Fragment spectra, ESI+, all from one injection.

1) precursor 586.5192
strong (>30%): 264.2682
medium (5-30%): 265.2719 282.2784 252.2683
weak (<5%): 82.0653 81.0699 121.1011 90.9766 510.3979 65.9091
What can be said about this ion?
Main product ions: 282.2784 C18H36NO+, 264.2682 C18H34N+, 252.2683 C17H34N+. A weak lead: Cer 38:5;O2, C38H67NO3, [M+H]+. RT 400 s.

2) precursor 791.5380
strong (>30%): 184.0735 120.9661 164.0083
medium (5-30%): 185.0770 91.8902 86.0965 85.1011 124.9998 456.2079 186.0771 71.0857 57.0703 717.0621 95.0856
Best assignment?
Ion formula probably C43H78NNaO8P+. The selected precursor is its M+1 isotope peak. RT 403 s.

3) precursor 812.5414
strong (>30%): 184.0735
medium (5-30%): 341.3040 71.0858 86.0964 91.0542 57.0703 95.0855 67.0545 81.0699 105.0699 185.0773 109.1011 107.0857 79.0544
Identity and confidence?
C44H79NO10P+; most likely C44H78NO10P as [M+H]+. No structure assigned. Class: Glycerophospholipids. RT 320 s.

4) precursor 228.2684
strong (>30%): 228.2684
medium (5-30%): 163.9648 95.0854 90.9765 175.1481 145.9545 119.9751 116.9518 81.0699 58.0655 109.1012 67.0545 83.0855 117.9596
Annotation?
Ion formula probably C15H34N+. RT 270 s.

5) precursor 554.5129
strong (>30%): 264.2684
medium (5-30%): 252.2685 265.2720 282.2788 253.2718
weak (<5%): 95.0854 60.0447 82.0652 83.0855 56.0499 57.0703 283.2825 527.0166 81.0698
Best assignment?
Likely the lipid Cer 34:1;O3 (C34H67NO4, [M+H]+). RT 453 s.

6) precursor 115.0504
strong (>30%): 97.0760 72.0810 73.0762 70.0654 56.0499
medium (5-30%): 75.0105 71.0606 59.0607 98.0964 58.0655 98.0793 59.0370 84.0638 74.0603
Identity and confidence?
Precursor loses CO2 to 71.0606. Ion formula probably C4H7N2O2+. The call may need more than this one scan. Much of the strong signal is not assigned to this ion. RT 470 s.

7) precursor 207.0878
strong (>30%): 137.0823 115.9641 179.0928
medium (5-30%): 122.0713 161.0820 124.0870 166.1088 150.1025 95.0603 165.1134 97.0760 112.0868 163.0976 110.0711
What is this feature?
Precursor loses CO to 179.0928, CO2 to 163.0976, CH2O2 to 161.0820. Assigned ions: 179.0928 C8H11N4O+, 161.0820 C8H9N4+, 137.0823 C6H9N4+, 124.0870 C6H10N3+, 122.0713 C6H8N3+, 95.0603 C5H7N2+. Ion formula probably C9H11N4O2+. RT 488 s.

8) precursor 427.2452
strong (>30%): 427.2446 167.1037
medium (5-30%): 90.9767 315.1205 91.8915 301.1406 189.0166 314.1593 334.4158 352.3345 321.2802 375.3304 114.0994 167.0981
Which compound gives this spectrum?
Ion formula probably C24H36NaO5+. RT 389 s.

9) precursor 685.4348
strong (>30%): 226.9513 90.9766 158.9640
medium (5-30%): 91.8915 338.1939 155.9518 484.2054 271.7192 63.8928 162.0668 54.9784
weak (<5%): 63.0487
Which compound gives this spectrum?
Ion formula probably C42H63NaO4P+. This ion alone may not settle the call. Much of the strong signal is not assigned to this ion. RT 494 s.

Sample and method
Instrument: Q Exactive
Run type: blank
Data set: Mice GI lumen contents
Keywords: Metabolomics, Mice, Mice GI contents
Repository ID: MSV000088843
